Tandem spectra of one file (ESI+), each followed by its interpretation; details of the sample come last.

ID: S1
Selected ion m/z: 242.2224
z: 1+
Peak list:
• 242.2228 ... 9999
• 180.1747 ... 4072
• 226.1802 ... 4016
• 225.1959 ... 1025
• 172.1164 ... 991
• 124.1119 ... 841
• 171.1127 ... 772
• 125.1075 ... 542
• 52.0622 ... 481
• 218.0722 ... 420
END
Losses from the precursor: NH3 to 225.1959. Small ions: 125.1075 C7H13N2+, 124.1119 C8H14N+. No formula scored well. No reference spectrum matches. Elutes at 3.0 min. Collision energy 35.

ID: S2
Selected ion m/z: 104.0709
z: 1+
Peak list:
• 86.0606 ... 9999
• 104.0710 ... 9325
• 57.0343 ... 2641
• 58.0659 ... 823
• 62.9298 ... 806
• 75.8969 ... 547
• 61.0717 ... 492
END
[M+H]+ of C4H9NO2, probably 3-aminoisobutanoic acid, CC(CN)C(=O)O. Estimated probability 0.80. Elutes at 3.0 min. Collision energy 35.
Chance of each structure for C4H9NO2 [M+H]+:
0.80 3-aminoisobutanoic acid, CC(CN)C(=O)O
0.20 other
Fragment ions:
m/z 57.0343 C3H5O+ loss of CH5NO
m/z 58.0659 C3H8N+ loss of CH2O2
m/z 86.0606 C4H8NO+ loss of H2O
m/z 104.0710 C4H10NO2+ precursor

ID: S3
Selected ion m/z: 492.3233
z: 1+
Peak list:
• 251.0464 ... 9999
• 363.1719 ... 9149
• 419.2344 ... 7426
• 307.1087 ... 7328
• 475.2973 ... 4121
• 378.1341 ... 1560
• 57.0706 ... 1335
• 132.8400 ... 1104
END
Likely formula C28H43O4P ([M+NH4]+, ion C28H47NO4P+). Class: Organic phosphoric acids and derivatives. Estimated probability 0.94. Elutes at 3.0 min. Collision energy 35.
Chance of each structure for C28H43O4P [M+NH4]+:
0.54 bis(2,4-ditert-butylphenyl) hydrogen phosphate, CC(C)(C)c1ccc(OP(=O)(O)Oc2ccc(C(C)(C)C)cc2C(C)(C)C)c(C(C)(C)C)c1
0.04 bis(2,6-ditert-butylphenyl) hydrogen phosphate, CC(C)(C)c1cccc(C(C)(C)C)c1OP(=O)(O)Oc1c(C(C)(C)C)cccc1C(C)(C)C
0.03 bis(3,5-ditert-butylphenyl) hydrogen phosphate, CC(C)(C)c1cc(OP(=O)(O)Oc2cc(C(C)(C)C)cc(C(C)(C)C)c2)cc(C(C)(C)C)c1
0.39 other
Fragment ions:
m/z 57.0706 C4H9+
m/z 363.1719 C20H28O4P+ loss of C8H19N
m/z 419.2344 C24H36O4P+ loss of C4H11N
m/z 475.2973 C28H44O4P+ loss of NH3

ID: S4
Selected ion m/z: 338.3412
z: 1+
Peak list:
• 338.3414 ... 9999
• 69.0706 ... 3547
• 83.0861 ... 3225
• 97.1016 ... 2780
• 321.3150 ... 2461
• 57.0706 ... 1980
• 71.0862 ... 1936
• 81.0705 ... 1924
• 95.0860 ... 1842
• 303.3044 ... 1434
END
Likely formula C22H43NO ([M+H]+, ion C22H44NO+). Class: Fatty Acyls. Estimated probability 0.94. Elutes at 3.0 min. Collision energy 35.
Fragment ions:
m/z 57.0706 C4H9+
m/z 69.0706 C5H9+
m/z 71.0862 C5H11+
m/z 81.0705 C6H9+
m/z 83.0861 C6H11+
m/z 95.0860 C7H11+
m/z 97.1016 C7H13+
m/z 303.3044 C22H39+ loss of H2O + NH3
m/z 321.3150 C22H41O+ loss of NH3
m/z 338.3414 C22H44NO+ precursor

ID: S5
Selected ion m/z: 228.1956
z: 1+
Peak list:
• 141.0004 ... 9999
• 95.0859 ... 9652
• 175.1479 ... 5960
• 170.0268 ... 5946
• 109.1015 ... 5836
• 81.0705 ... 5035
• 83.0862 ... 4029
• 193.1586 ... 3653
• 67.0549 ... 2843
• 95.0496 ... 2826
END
Composition C13H26NO2+; not identified further. Estimated probability 1.00. Elutes at 3.0 min. Collision energy 35.
Fragment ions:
m/z 67.0549 C5H7+ loss of C8H19NO2
m/z 81.0705 C6H9+ loss of C7H17NO2
m/z 83.0862 C6H11+ loss of C7H15NO2
m/z 95.0496 C6H7O+ loss of C7H19NO
m/z 95.0859 C7H11+ loss of C6H15NO2
m/z 109.1015 C8H13+ loss of C5H13NO2
m/z 175.1479 C13H19+ loss of 2 H2O + NH3
m/z 193.1586 C13H21O+ loss of H2O + NH3

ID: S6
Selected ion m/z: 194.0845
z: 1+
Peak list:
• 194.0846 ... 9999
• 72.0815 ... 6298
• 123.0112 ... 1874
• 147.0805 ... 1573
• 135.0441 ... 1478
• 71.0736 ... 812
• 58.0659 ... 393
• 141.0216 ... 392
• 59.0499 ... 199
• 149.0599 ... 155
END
Ion formula probably C7H16NO3S+. Estimated probability 0.77. Elutes at 3.1 min. Collision energy 35.
Fragment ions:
m/z 58.0659 C3H8N+ loss of C4H8O3S
m/z 72.0815 C4H10N+ loss of C3H6O3S
m/z 123.0112 C3H7O3S+ loss of C4H9N
m/z 194.0846 C7H16NO3S+ precursor

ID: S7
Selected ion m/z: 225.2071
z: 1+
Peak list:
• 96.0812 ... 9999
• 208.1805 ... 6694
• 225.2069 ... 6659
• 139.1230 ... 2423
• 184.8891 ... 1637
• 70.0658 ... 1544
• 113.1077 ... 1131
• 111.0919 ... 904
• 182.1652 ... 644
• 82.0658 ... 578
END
Likely formula C12H24N4 ([M+H]+, ion C12H25N4+). Estimated probability 0.89. Elutes at 3.1 min. Collision energy 35.
Chance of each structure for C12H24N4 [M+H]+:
0.14 CC1CC2NC(C)NC3NC(C)CC(N1)C23
0.10 5,12-dimethyl-1,4,8,11-tetrazacyclotetradeca-4,11-diene, CC1=NCCNCCC(C)=NCCNCC1
0.04 CC1CC2NC(C)CC3NC(C)CC(N1)N32
0.72 other
Fragment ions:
m/z 70.0658 C4H8N+ loss of C8H17N3
m/z 82.0658 C5H8N+ loss of C7H17N3
m/z 96.0812 C6H10N+ loss of C6H15N3
m/z 111.0919 C6H11N2+ loss of C6H14N2
m/z 113.1077 C6H13N2+ loss of C6H12N2
m/z 139.1230 C8H15N2+ loss of C4H10N2
m/z 182.1652 C10H20N3+ loss of C2H5N
m/z 208.1805 C12H22N3+ loss of NH3
m/z 225.2069 C12H25N4+ precursor

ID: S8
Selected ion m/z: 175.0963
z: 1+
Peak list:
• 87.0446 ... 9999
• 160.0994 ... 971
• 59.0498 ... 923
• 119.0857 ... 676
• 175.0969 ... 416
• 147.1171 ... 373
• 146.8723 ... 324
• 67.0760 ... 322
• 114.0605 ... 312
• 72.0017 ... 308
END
Ion formula probably C8H15O4+. This spectrum alone may not be enough to confirm it. Estimated probability 0.84. The spectrum may be mixed. Elutes at 3.1 min. Collision energy 35.
Fragment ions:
m/z 59.0498 C3H7O+ loss of C5H8O3
m/z 87.0446 C4H7O2+ loss of C4H8O2
m/z 175.0969 C8H15O4+ precursor

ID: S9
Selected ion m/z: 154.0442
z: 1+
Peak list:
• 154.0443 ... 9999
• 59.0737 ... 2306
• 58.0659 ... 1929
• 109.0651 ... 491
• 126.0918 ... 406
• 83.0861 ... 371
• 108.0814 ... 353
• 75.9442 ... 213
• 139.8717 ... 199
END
Small ions: 109.0651 C7H9O+. No formula scored well. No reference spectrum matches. Elutes at 3.1 min. Collision energy 35.

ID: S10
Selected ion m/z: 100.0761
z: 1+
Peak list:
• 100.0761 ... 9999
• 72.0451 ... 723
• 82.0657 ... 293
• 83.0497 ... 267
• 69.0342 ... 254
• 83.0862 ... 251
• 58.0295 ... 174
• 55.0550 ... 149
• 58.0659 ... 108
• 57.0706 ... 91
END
Likely formula C5H9NO ([M+H]+, ion C5H10NO+). Estimated probability 0.88. Elutes at 3.1 min. Collision energy 35.
Chance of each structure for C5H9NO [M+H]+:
0.17 Butyl isocyanate, CCCCN=C=O
0.07 4-ethylazetidin-2-one, CCC1CC(=O)N1
0.76 other
Fragment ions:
m/z 55.0550 C4H7+ loss of CH3NO
m/z 57.0706 C4H9+ loss of HNCO
m/z 58.0295 C2H4NO+ loss of C3H6
m/z 58.0659 C3H8N+ loss of C2H2O
m/z 69.0342 C4H5O+ loss of CH5N
m/z 72.0451 C3H6NO+ loss of C2H4
m/z 82.0657 C5H8N+ loss of H2O
m/z 83.0497 C5H7O+ loss of NH3
m/z 100.0761 C5H10NO+ precursor

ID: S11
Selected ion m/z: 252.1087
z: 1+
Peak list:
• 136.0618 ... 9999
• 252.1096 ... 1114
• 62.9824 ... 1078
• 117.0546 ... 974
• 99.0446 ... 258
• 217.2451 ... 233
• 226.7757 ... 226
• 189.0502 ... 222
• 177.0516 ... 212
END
Ranked ion formulas (unconfirmed): C10H14N5O3+ (48% of fragment height). If right, neutral C10H13N5O3, [M+H]+. Assuming C10H14N5O3+: assigned ions: 136.0618 C5H6N5+, 117.0546 C5H9O3+. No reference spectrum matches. Elutes at 3.2 min. Collision energy 35.

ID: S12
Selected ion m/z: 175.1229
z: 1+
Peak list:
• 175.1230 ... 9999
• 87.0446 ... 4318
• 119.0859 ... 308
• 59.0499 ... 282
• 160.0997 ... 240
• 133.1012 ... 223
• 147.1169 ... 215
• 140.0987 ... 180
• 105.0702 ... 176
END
Composition C11H15N2+; not identified further. A better scan would help confirm this. Elutes at 3.2 min. Collision energy 35.

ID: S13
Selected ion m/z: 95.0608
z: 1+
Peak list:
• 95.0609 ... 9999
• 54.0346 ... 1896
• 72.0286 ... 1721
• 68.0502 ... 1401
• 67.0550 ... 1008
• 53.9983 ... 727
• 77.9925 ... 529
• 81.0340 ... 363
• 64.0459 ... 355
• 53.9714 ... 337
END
Losses from the precursor: HCN to 68.0502. Small ions: 68.0502 C4H6N+. No formula scored well. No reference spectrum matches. Elutes at 3.2 min. Collision energy 35.

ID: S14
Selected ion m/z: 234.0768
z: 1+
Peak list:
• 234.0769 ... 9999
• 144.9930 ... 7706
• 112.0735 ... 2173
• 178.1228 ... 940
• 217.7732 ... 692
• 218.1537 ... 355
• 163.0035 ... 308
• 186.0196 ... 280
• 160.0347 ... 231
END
[M+Na]+ of C7H17NO4S; best candidate, uncertain: C[N+](C)(CCO)CCCS(=O)(=O)[O-]. Estimated probability 0.53. Elutes at 3.2 min. Collision energy 35.
Chance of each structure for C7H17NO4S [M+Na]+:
0.53 C[N+](C)(CCO)CCCS(=O)(=O)[O-]
0.47 other
Fragment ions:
m/z 112.0735 C4H11NNaO+ loss of C3H6O3S
m/z 144.9930 C3H6NaO3S+ loss of C4H11NO
m/z 234.0769 C7H17NNaO4S+ precursor

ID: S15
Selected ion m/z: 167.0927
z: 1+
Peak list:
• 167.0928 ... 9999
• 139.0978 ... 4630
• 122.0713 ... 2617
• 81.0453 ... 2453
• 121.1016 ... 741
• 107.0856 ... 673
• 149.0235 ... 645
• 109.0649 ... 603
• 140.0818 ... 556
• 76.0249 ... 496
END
[M+H]+ of C7H10N4O; best candidate, uncertain: 4-amino-5-formamidomethyl-2-methylpyrimidine, Cc1ncc(CNC=O)c(N)n1. Estimated probability 0.62. The spectrum may be mixed. Elutes at 3.2 min. Collision energy 35.
Chance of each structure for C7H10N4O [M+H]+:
0.62 4-amino-5-formamidomethyl-2-methylpyrimidine, Cc1ncc(CNC=O)c(N)n1
0.38 other
Fragment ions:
m/z 81.0453 C4H5N2+ loss of C3H6N2O
m/z 122.0713 C6H8N3+ loss of CH3NO
m/z 139.0978 C6H11N4+ loss of CO
m/z 140.0818 C6H10N3O+ loss of HCN
m/z 167.0928 C7H11N4O+ precursor

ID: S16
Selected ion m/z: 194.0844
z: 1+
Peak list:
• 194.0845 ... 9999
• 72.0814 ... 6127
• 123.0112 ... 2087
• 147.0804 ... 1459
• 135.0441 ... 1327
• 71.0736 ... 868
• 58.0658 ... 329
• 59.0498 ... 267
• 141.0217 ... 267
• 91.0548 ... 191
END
Ion formula probably C7H16NO3S+. Estimated probability 0.77. Elutes at 3.3 min. Collision energy 35.
Fragment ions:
m/z 58.0658 C3H8N+ loss of C4H8O3S
m/z 59.0498 C3H7O+ loss of C4H9NO2S
m/z 72.0814 C4H10N+ loss of C3H6O3S
m/z 123.0112 C3H7O3S+ loss of C4H9N
m/z 194.0845 C7H16NO3S+ precursor

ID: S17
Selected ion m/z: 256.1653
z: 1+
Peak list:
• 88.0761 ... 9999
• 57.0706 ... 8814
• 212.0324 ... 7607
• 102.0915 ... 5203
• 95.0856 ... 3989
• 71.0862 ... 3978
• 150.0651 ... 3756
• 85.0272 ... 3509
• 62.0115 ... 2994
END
Ion formula probably C12H22N3O3+. Estimated probability 0.87. The spectrum may be mixed. Elutes at 3.3 min. Collision energy 35.
Fragment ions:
m/z 57.0706 C4H9+ loss of C8H13N3O3
m/z 71.0862 C5H11+ loss of C7H11N3O3
m/z 88.0761 C4H10NO+ loss of C8H12N2O2
m/z 95.0856 C7H11+ loss of C5H11N3O3
m/z 102.0915 C5H12NO+ loss of C7H10N2O2

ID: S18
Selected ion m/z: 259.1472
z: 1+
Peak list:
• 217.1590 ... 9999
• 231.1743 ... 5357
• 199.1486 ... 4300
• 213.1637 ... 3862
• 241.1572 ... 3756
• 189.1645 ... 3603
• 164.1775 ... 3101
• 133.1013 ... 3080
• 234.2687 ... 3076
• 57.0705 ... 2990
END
Small ions: 133.1013 C10H13+, 57.0705 C4H9+. No formula scored well. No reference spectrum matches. Elutes at 3.3 min. Collision energy 35.

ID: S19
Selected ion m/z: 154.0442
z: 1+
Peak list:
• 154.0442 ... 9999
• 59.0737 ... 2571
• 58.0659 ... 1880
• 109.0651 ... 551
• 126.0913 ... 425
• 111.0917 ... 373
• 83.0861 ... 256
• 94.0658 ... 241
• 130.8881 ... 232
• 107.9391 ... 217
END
Small ions: 109.0651 C7H9O+, 94.0658 C6H8N+. No formula scored well. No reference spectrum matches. Elutes at 3.3 min. Collision energy 35.

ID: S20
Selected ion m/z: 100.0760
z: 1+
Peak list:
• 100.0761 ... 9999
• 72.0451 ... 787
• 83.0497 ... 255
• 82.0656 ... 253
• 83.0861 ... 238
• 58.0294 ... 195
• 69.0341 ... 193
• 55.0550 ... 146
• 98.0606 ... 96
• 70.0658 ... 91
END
Likely formula C5H9NO ([M+H]+, ion C5H10NO+). Estimated probability 0.88. Elutes at 3.3 min. Collision energy 35.
Chance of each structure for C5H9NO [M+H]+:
0.17 Butyl isocyanate, CCCCN=C=O
0.07 4-ethylazetidin-2-one, CCC1CC(=O)N1
0.76 other
Fragment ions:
m/z 55.0550 C4H7+ loss of CH3NO
m/z 58.0294 C2H4NO+ loss of C3H6
m/z 69.0341 C4H5O+ loss of CH5N
m/z 70.0658 C4H8N+ loss of CH2O
m/z 72.0451 C3H6NO+ loss of C2H4
m/z 82.0656 C5H8N+ loss of H2O
m/z 83.0497 C5H7O+ loss of NH3
m/z 100.0761 C5H10NO+ precursor

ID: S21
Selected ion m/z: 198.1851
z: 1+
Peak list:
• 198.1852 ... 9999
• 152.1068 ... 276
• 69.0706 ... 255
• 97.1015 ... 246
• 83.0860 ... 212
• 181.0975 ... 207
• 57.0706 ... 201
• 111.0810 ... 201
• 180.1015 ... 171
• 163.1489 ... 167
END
Composition C12H24NO+; not identified further. Estimated probability 0.93. Elutes at 3.3 min. Collision energy 35.
Chance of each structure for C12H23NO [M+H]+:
0.13 Azacyclotridecan-2-one, O=C1CCCCCCCCCCCN1
0.04 4-(2,2,3-trimethylcyclopentyl)butanamide, CC1CCC(CCCC(N)=O)C1(C)C
0.83 other
Fragment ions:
m/z 57.0706 C4H9+ loss of C8H15NO
m/z 69.0706 C5H9+ loss of C7H15NO
m/z 83.0860 C6H11+ loss of C6H13NO
m/z 97.1015 C7H13+ loss of C5H11NO
m/z 111.0810 C7H11O+ loss of C5H13N
m/z 163.1489 C12H19+ loss of H2O + NH3
m/z 198.1852 C12H24NO+ precursor

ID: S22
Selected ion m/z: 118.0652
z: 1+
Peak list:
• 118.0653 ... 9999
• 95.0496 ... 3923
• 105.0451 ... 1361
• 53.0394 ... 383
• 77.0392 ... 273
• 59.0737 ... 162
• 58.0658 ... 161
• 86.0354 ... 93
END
Ion formula probably C8H8N+. Elutes at 3.3 min. Collision energy 35.

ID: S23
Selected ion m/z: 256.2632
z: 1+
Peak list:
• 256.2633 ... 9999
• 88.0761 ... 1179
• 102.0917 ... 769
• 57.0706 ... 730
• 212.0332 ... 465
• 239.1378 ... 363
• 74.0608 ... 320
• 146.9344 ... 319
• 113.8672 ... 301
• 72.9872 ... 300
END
Tentatively Palmitamide, CCCCCCCCCCCCCCCC(N)=O or a related isomer (C16H33NO, [M+H]+). Estimated probability 0.61. The spectrum may be mixed. Elutes at 3.4 min. Collision energy 35.
Chance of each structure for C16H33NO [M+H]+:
0.61 Palmitamide, CCCCCCCCCCCCCCCC(N)=O
0.39 other
Fragment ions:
m/z 57.0706 C4H9+ loss of C12H25NO
m/z 74.0608 C3H8NO+ loss of C13H26
m/z 88.0761 C4H10NO+ loss of C12H24
m/z 102.0917 C5H12NO+ loss of C11H22
m/z 256.2633 C16H34NO+ precursor

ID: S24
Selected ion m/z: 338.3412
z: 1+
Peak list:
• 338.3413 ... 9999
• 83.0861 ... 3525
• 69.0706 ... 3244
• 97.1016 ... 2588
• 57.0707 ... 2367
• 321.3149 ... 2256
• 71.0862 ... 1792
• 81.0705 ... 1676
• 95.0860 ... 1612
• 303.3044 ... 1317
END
Likely formula C22H43NO ([M+H]+, ion C22H44NO+). Class: Fatty Acyls. Estimated probability 0.94. Elutes at 3.4 min. Collision energy 35.
Fragment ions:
m/z 57.0707 C4H9+
m/z 69.0706 C5H9+
m/z 71.0862 C5H11+
m/z 81.0705 C6H9+
m/z 83.0861 C6H11+
m/z 95.0860 C7H11+
m/z 97.1016 C7H13+
m/z 303.3044 C22H39+ loss of H2O + NH3
m/z 338.3413 C22H44NO+ precursor

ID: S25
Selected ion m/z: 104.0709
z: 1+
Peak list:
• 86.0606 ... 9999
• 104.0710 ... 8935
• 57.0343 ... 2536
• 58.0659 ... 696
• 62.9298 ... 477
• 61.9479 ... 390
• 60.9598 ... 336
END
[M+H]+ of C4H9NO2, probably 3-aminoisobutanoic acid, CC(CN)C(=O)O. Estimated probability 0.80. Elutes at 3.4 min. Collision energy 35.
Chance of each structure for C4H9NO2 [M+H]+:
0.80 3-aminoisobutanoic acid, CC(CN)C(=O)O
0.20 other
Fragment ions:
m/z 57.0343 C3H5O+ loss of CH5NO
m/z 58.0659 C3H8N+ loss of CH2O2
m/z 86.0606 C4H8NO+ loss of H2O
m/z 104.0710 C4H10NO2+ precursor

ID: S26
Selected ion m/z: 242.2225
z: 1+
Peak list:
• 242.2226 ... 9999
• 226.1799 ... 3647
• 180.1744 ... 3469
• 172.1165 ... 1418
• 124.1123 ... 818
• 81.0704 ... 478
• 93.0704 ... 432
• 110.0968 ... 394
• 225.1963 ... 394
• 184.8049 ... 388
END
Losses from the precursor: NH3 to 225.1963. Small ions: 124.1123 C8H14N+, 110.0968 C7H12N+, 81.0704 C6H9+. No formula scored well. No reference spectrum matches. Elutes at 3.4 min. Collision energy 35.

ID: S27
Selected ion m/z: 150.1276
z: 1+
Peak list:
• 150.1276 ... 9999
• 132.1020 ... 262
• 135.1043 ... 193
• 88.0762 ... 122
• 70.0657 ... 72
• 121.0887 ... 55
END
Composition C10H16N+; not identified further. Elutes at 3.4 min. Collision energy 35.

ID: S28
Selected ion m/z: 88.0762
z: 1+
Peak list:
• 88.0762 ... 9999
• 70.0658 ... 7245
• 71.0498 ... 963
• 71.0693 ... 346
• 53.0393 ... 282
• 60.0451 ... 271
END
Likely formula C4H9NO ([M+H]+, ion C4H10NO+). Estimated probability 0.86. Elutes at 3.4 min. Collision energy 35.
Chance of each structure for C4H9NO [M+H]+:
0.06 3-aminobut-3-en-2-ol, C=C(N)C(C)O
0.04 1-aminobut-3-en-1-ol, C=CCC(N)O
0.04 2-methylazetidin-2-ol, CC1(O)CCN1
0.86 other
Fragment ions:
m/z 70.0658 C4H8N+ loss of H2O
m/z 71.0498 C4H7O+ loss of NH3
m/z 88.0762 C4H10NO+ precursor

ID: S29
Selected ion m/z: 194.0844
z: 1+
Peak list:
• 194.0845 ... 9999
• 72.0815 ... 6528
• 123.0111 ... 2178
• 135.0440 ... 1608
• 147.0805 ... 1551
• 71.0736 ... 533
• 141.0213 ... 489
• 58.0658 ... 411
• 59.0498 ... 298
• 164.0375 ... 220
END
Ion formula probably C7H16NO3S+. Estimated probability 0.77. Elutes at 3.5 min. Collision energy 35.
Fragment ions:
m/z 58.0658 C3H8N+ loss of C4H8O3S
m/z 59.0498 C3H7O+ loss of C4H9NO2S
m/z 72.0815 C4H10N+ loss of C3H6O3S
m/z 123.0111 C3H7O3S+ loss of C4H9N
m/z 194.0845 C7H16NO3S+ precursor

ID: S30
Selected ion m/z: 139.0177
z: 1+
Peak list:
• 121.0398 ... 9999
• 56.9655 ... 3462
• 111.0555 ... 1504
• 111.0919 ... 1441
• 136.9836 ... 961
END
No formula scored well. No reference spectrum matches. Elutes at 3.5 min. Collision energy 35.

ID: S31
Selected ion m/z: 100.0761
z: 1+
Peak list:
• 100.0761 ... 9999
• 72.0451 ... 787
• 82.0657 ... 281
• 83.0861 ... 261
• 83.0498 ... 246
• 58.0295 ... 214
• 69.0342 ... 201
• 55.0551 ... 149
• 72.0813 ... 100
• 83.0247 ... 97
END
Likely formula C5H9NO ([M+H]+, ion C5H10NO+). Estimated probability 0.88. Elutes at 3.5 min. Collision energy 35.
Chance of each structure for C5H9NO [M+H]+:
0.17 Butyl isocyanate, CCCCN=C=O
0.07 4-ethylazetidin-2-one, CCC1CC(=O)N1
0.76 other
Fragment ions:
m/z 55.0551 C4H7+ loss of CH3NO
m/z 58.0295 C2H4NO+ loss of C3H6
m/z 69.0342 C4H5O+ loss of CH5N
m/z 72.0451 C3H6NO+ loss of C2H4
m/z 72.0813 C4H10N+ loss of CO
m/z 82.0657 C5H8N+ loss of H2O
m/z 83.0498 C5H7O+ loss of NH3
m/z 100.0761 C5H10NO+ precursor

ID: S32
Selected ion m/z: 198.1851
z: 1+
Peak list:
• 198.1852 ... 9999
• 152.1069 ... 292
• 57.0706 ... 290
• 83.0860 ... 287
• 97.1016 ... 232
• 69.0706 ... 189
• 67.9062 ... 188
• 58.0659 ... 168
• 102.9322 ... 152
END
Composition C12H24NO+; not identified further. Estimated probability 0.96. The spectrum may be mixed. Elutes at 3.5 min. Collision energy 35.
Chance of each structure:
0.05 Azacyclotridecan-2-one, O=C1CCCCCCCCCCCN1 as [M+H]+
0.05 2-hydroxydodecanamide, CCCCCCCCCCC(O)C(N)=O as [M+H-H2O]+ (in silico)
0.90 other
Fragment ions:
m/z 57.0706 C4H9+ loss of C8H15NO
m/z 58.0659 C3H8N+ loss of C9H16O
m/z 69.0706 C5H9+ loss of C7H15NO
m/z 83.0860 C6H11+ loss of C6H13NO
m/z 97.1016 C7H13+ loss of C5H11NO
m/z 198.1852 C12H24NO+ precursor

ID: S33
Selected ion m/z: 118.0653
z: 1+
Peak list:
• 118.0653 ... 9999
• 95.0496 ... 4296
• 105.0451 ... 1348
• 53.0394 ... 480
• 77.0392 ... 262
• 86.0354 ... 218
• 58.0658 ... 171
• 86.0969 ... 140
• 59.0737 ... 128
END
Ion formula probably C8H8N+. Elutes at 3.5 min. Collision energy 35.

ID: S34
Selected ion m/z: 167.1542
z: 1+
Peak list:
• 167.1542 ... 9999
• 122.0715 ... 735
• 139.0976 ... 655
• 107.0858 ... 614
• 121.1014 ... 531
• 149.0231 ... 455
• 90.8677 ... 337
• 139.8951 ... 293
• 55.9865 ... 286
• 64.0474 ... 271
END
Ion formula probably C10H19N2+. A better scan would help confirm this. Elutes at 3.6 min. Collision energy 35.

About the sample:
Instrument: Q Exactive
Preparation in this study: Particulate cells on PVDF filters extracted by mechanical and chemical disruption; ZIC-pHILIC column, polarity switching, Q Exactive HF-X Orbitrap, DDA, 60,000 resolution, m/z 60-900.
This injection: material: marine particulate matter on filter; time: 0 hours; setting: Puget Sound seawater, 8 m depth, summer; latitude and longitude as deposited: 48.15 N, 123.01 W; treatment: unamended control (no labelled homarine); method: HILIC positive mode DDA
Data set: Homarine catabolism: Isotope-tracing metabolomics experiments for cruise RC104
